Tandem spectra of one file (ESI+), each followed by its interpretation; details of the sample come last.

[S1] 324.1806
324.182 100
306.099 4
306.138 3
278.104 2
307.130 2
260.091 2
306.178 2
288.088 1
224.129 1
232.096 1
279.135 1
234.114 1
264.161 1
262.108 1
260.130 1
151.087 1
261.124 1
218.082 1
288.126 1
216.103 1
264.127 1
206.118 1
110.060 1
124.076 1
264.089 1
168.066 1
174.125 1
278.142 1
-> Tentative composition C17H26NO5+. A better scan would help confirm this. Eluted at 2.3 min.

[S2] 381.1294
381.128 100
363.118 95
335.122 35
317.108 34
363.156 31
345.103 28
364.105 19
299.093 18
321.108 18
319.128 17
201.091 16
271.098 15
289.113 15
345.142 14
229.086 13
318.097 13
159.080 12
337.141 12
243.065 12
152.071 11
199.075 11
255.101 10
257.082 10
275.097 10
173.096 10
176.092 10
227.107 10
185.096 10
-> Tentative composition C17H21N2O8+. A better scan would help confirm this. Eluted at 2.3 min.
Peaks: 152.071 C8H10NO2+ | 159.080 C11H11O+ | 173.096 C12H13O+ | 176.092 C7H14NO4+ | 185.096 C13H13O+ (loss of C4H8N2O7) | 199.075 C13H11O2+ (loss of C4H10N2O6) | 201.091 C13H13O2+ (loss of C4H8N2O6) | 227.107 C15H15O2+ (loss of C2H6N2O6) | 229.086 C14H13O3+ (loss of C3H8N2O5) | 243.065 C14H11O4+ (loss of C3H10N2O4) | 255.101 C16H15O3+ (loss of CH6N2O5) | 257.082 C15H13O4+ (loss of C2H8N2O4) | 318.097 C16H16NO6+ (loss of CH5NO2) | 319.128 C16H19N2O5+ (loss of CH2O3) | 321.108 C15H17N2O6+ (loss of C2H4O2) | 363.118 C17H19N2O7+ (loss of H2O) | 381.128 C17H21N2O8+ precursor

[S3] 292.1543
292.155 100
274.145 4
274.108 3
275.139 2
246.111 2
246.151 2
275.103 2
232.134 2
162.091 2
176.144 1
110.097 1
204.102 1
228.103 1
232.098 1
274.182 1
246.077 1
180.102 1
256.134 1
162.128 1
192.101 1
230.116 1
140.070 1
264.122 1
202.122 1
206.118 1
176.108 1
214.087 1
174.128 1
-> Likely formula C16H21NO4 ([M+H]+, ion C16H22NO4+). Eluted at 2.2 min.
Peaks: 110.097 C7H12N+ (loss of C9H10O4) | 140.070 C7H10NO2+ (loss of C9H12O2) | 162.091 C10H12NO+ (loss of C6H10O3) | 162.128 C11H16N+ (loss of C5H6O4) | 174.128 C12H16N+ (loss of C4H6O4) | 176.108 C11H14NO+ (loss of C5H8O3) | 176.144 C12H18N+ (loss of C4H4O4) | 180.102 C10H14NO2+ (loss of C6H8O2) | 192.101 C11H14NO2+ (loss of C5H8O2) | 202.122 C13H16NO+ (loss of C3H6O3) | 204.102 C12H14NO2+ (loss of C4H8O2) | 206.118 C12H16NO2+ (loss of C4H6O2) | 228.103 C14H14NO2+ (loss of C2H8O2) | 232.098 C13H14NO3+ (loss of C3H8O) | 232.134 C14H18NO2+ (loss of C2H4O2) | 256.134 C16H18NO2+ (loss of 2 H2O) | 264.122 C14H18NO4+ (loss of C2H4) | 292.155 C16H22NO4+ precursor
Ranked candidates for C16H21NO4 [M+H]+: 4-cyano-4-(3,4-dimethoxyphenyl)-5-methylhexanoic acid, COc1ccc(C(C#N)(CCC(=O)O)C(C)C)cc1OC: 0.14 | CC(=O)N1CC(C)Oc2ccc(CCCCC(=O)O)cc21: 0.03 | other: 0.83

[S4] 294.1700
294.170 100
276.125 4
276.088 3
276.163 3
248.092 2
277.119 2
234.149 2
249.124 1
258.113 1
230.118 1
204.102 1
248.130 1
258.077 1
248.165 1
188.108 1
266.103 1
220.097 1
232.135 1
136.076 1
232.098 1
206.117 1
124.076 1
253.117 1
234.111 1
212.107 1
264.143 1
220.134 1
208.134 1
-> The ion is C16H24NO4+. A better scan would help confirm this. Eluted at 2.4 min.

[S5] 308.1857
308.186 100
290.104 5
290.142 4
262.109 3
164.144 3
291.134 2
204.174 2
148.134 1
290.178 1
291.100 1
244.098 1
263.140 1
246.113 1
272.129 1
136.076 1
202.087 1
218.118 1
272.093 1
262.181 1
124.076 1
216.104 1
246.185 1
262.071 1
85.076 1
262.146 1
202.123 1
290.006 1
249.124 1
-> Tentative composition C17H26NO4+. A better scan would help confirm this. Eluted at 2.5 min.

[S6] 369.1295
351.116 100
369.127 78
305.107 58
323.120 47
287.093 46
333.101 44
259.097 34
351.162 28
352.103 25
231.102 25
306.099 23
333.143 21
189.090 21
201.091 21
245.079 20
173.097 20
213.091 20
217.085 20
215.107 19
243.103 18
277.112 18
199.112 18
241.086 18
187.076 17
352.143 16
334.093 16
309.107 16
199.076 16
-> Losses from the precursor: NH3 to 352.103, H2O + NH3 to 334.093. Eluted at 2.5 min.

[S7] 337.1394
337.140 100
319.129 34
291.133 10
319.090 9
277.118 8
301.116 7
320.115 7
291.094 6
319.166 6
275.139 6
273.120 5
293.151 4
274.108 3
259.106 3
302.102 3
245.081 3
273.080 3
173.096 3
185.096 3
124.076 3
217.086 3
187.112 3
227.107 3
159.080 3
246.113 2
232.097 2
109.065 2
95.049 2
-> Tentative composition C16H21N2O6+. Eluted at 2.3 min.
Peaks: 95.049 C6H7O+ | 109.065 C7H9O+ | 124.076 C7H10NO+ | 159.080 C11H11O+ (loss of C5H10N2O5) | 173.096 C12H13O+ (loss of C4H8N2O5) | 185.096 C13H13O+ (loss of C3H8N2O5) | 187.112 C13H15O+ (loss of C3H6N2O5) | 217.086 C13H13O3+ (loss of C3H8N2O3) | 227.107 C15H15O2+ (loss of CH6N2O4) | 232.097 C13H14NO3+ (loss of C3H7NO3) | 245.081 C14H13O4+ (loss of C2H8N2O2) | 246.113 C14H16NO3+ (loss of C2H5NO3) | 274.108 C15H16NO4+ (loss of CH5NO2) | 275.139 C15H19N2O3+ (loss of CH2O3) | 277.118 C14H17N2O4+ (loss of C2H4O2) | 291.133 C15H19N2O4+ (loss of CH2O2) | 302.102 C16H16NO5+ (loss of H2O + NH3) | 319.129 C16H19N2O5+ (loss of H2O) | 337.140 C16H21N2O6+ precursor

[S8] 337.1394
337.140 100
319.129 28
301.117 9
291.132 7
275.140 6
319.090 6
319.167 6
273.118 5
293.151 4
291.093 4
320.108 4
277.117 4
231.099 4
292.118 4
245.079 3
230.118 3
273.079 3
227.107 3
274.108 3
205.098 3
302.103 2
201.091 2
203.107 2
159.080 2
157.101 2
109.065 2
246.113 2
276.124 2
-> Tentative composition C16H21N2O6+. Eluted at 2.4 min.

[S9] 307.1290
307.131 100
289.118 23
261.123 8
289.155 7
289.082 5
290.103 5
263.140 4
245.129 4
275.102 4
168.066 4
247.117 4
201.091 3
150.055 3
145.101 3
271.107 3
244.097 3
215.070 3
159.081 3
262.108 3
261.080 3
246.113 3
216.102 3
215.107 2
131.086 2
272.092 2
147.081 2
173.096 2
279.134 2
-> Losses from the precursor: NH3 to 290.103, H2O to 289.118, CO2 to 263.140, CH2O2 to 261.123. Low-mass fragments fit 168.066 C8H10NO3+, 145.101 C11H13+, 131.086 C10H11+. Eluted at 2.5 min.

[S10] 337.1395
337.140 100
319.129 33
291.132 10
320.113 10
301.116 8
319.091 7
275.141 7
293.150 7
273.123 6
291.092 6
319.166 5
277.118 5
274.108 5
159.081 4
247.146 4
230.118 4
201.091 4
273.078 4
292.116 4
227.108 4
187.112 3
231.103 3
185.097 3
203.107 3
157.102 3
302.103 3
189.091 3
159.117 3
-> Tentative composition C16H21N2O6+. Eluted at 2.5 min.
Peaks: 157.102 C12H13+ (loss of C4H8N2O6) | 159.081 C11H11O+ (loss of C5H10N2O5) | 159.117 C12H15+ (loss of C4H6N2O6) | 185.097 C13H13O+ (loss of C3H8N2O5) | 187.112 C13H15O+ (loss of C3H6N2O5) | 189.091 C12H13O2+ (loss of C4H8N2O4) | 201.091 C13H13O2+ (loss of C3H8N2O4) | 203.107 C13H15O2+ (loss of C3H6N2O4) | 227.108 C15H15O2+ (loss of CH6N2O4) | 230.118 C14H16NO2+ (loss of C2H5NO4) | 273.123 C15H17N2O3+ (loss of CH2O2 + H2O) | 274.108 C15H16NO4+ (loss of CH5NO2) | 277.118 C14H17N2O4+ (loss of C2H4O2) | 293.150 C15H21N2O4+ (loss of CO2) | 302.103 C16H16NO5+ (loss of H2O + NH3) | 319.129 C16H19N2O5+ (loss of H2O) | 320.113 C16H18NO6+ (loss of NH3) | 337.140 C16H21N2O6+ precursor

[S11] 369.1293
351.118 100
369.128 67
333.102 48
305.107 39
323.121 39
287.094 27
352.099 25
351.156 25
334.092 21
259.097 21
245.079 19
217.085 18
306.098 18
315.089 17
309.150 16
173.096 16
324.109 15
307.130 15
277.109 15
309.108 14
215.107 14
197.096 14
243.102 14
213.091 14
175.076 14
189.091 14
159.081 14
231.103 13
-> The ion is C16H21N2O8+. A better scan would help confirm this. Eluted at 2.3 min.
Peaks: 159.081 C11H11O+ | 173.096 C12H13O+ (loss of C4H8N2O7) | 175.076 C11H11O2+ (loss of C5H10N2O6) | 189.091 C12H13O2+ (loss of C4H8N2O6) | 197.096 C14H13O+ (loss of C2H8N2O7) | 213.091 C14H13O2+ (loss of C2H8N2O6) | 215.107 C14H15O2+ (loss of C2H6N2O6) | 231.103 C14H15O3+ (loss of C2H6N2O5) | 243.102 C15H15O3+ (loss of CH6N2O5) | 259.097 C15H15O4+ (loss of CH6N2O4) | 307.130 C15H19N2O5+ (loss of CH2O3) | 309.108 C14H17N2O6+ (loss of C2H4O2) | 334.092 C16H16NO7+ (loss of H2O + NH3) | 351.118 C16H19N2O7+ (loss of H2O) | 369.128 C16H21N2O8+ precursor

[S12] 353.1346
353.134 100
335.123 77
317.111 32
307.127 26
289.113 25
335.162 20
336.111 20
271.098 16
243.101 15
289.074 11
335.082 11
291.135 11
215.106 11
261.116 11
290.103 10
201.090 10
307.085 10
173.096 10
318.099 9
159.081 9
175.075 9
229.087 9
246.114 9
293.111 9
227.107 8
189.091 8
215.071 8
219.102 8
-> The ion is C16H21N2O7+. A better scan would help confirm this. Eluted at 2.5 min.

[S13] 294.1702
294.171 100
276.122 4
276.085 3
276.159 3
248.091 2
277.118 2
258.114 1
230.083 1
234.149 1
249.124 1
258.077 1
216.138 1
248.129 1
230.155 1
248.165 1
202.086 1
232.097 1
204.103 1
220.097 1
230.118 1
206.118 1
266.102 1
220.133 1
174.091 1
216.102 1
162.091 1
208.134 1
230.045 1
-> The ion is C16H24NO4+. A better scan would help confirm this. Eluted at 2.5 min.
Peaks: 162.091 C10H12NO+ (loss of C6H12O3) | 174.091 C11H12NO+ (loss of C5H12O3) | 204.103 C12H14NO2+ (loss of C4H10O2) | 206.118 C12H16NO2+ (loss of C4H8O2) | 208.134 C12H18NO2+ (loss of C4H6O2) | 216.102 C13H14NO2+ (loss of C3H10O2) | 216.138 C14H18NO+ (loss of C2H6O3) | 220.097 C12H14NO3+ (loss of C4H10O) | 220.133 C13H18NO2+ (loss of C3H6O2) | 230.118 C14H16NO2+ (loss of C2H8O2) | 230.155 C15H20NO+ (loss of CH2O2 + H2O) | 232.097 C13H14NO3+ (loss of C3H10O) | 234.149 C14H20NO2+ (loss of C2H4O2) | 248.129 C14H18NO3+ (loss of C2H6O) | 248.165 C15H22NO2+ (loss of CH2O2) | 276.159 C16H22NO3+ (loss of H2O) | 294.171 C16H24NO4+ precursor

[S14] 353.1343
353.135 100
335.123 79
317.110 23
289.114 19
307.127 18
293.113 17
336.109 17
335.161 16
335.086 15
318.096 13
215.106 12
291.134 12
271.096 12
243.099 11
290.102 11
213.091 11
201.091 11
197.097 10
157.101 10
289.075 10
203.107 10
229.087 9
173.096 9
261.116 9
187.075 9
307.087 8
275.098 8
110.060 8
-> Tentative composition C16H21N2O7+. Eluted at 2.3 min.
Peaks: 110.060 C6H8NO+ | 157.101 C12H13+ (loss of C4H8N2O7) | 173.096 C12H13O+ (loss of C4H8N2O6) | 187.075 C12H11O2+ (loss of C4H10N2O5) | 197.097 C14H13O+ (loss of C2H8N2O6) | 201.091 C13H13O2+ (loss of C3H8N2O5) | 203.107 C13H15O2+ (loss of C3H6N2O5) | 213.091 C14H13O2+ (loss of C2H8N2O5) | 215.106 C14H15O2+ (loss of C2H6N2O5) | 229.087 C14H13O3+ (loss of C2H8N2O4) | 290.102 C15H16NO5+ (loss of CH5NO2) | 291.134 C15H19N2O4+ (loss of CH2O3) | 293.113 C14H17N2O5+ (loss of C2H4O2) | 335.123 C16H19N2O6+ (loss of H2O) | 353.135 C16H21N2O7+ precursor

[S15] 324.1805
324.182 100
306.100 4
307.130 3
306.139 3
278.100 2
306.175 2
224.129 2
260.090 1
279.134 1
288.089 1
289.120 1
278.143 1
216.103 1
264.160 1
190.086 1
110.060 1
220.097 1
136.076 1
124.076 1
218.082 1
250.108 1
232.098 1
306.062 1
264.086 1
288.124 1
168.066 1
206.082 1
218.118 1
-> Tentative composition C17H26NO5+. A better scan would help confirm this. Eluted at 2.2 min.

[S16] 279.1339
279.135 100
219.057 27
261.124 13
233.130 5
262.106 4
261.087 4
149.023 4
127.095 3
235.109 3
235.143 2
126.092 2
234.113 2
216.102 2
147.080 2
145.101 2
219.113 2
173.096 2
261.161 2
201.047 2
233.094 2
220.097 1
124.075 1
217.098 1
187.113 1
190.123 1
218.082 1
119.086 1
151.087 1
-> The ion is C14H19N2O4+. A better scan would help confirm this. Eluted at 2.3 min.

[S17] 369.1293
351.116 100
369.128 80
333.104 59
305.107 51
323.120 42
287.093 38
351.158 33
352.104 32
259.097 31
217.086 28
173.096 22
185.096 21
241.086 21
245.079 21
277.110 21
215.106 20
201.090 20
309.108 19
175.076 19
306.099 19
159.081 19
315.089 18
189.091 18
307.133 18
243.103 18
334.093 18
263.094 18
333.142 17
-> The ion is C16H21N2O8+. Eluted at 2.4 min.

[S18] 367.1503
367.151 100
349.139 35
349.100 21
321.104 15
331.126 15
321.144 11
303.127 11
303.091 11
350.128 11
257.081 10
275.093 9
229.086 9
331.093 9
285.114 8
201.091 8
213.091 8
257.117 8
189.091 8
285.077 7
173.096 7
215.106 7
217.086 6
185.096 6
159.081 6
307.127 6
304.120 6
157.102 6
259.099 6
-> Likely formula C17H22N2O7 ([M+H]+, ion C17H23N2O7+). A better scan would help confirm this. Eluted at 2.5 min.
Peaks: 157.102 C12H13+ | 159.081 C11H11O+ | 173.096 C12H13O+ (loss of C5H10N2O6) | 185.096 C13H13O+ (loss of C4H10N2O6) | 189.091 C12H13O2+ (loss of C5H10N2O5) | 201.091 C13H13O2+ (loss of C4H10N2O5) | 213.091 C14H13O2+ (loss of C3H10N2O5) | 215.106 C14H15O2+ (loss of C3H8N2O5) | 217.086 C13H13O3+ (loss of C4H10N2O4) | 229.086 C14H13O3+ (loss of C3H10N2O4) | 257.081 C15H13O4+ (loss of C2H10N2O3) | 257.117 C16H17O3+ (loss of CH6N2O4) | 321.144 C16H21N2O5+ (loss of CH2O2) | 349.139 C17H21N2O6+ (loss of H2O) | 367.151 C17H23N2O7+ precursor

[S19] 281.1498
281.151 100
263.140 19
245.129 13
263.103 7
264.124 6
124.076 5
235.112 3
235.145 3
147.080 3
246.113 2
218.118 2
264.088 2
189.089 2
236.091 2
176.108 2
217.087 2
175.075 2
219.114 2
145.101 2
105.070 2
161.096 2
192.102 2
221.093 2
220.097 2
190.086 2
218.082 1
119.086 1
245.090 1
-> The ion is C14H21N2O4+. A better scan would help confirm this. Eluted at 2.5 min.
Peaks: 105.070 C8H9+ (loss of C6H12N2O4) | 119.086 C9H11+ (loss of C5H10N2O4) | 124.076 C7H10NO+ (loss of C7H11NO3) | 145.101 C11H13+ (loss of C3H8N2O4) | 147.080 C10H11O+ (loss of C4H10N2O3) | 161.096 C11H13O+ (loss of C3H8N2O3) | 175.075 C11H11O2+ (loss of C3H10N2O2) | 176.108 C11H14NO+ (loss of C3H7NO3) | 190.086 C11H12NO2+ (loss of C3H9NO2) | 192.102 C11H14NO2+ (loss of C3H7NO2) | 217.087 C13H13O3+ (loss of CH8N2O) | 218.082 C12H12NO3+ (loss of C2H9NO) | 218.118 C13H16NO2+ (loss of CH5NO2) | 219.114 C12H15N2O2+ (loss of C2H6O2) | 220.097 C12H14NO3+ (loss of C2H7NO) | 221.093 C11H13N2O3+ (loss of C3H8O) | 235.145 C13H19N2O2+ (loss of CH2O2) | 236.091 C12H14NO4+ (loss of C2H7N) | 245.129 C14H17N2O2+ (loss of 2 H2O) | 246.113 C14H16NO3+ (loss of H2O + NH3) | 263.140 C14H19N2O3+ (loss of H2O) | 264.124 C14H18NO4+ (loss of NH3) | 281.151 C14H21N2O4+ precursor

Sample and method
Source given for the study: environmental samples
Mass spectrometer: Q Exactive
Sample metadata: extract: solid phase extraction (PPL), methanol; latitude and longitude as deposited: 18.50 N, 108.50 W; setting: AMZ; material: dissolved organic matter from seawater (PPL extract); method: C18 reverse phase, Q Exactive, positive ESI
Title: Lab ETNP 2017 and 2018
Accession: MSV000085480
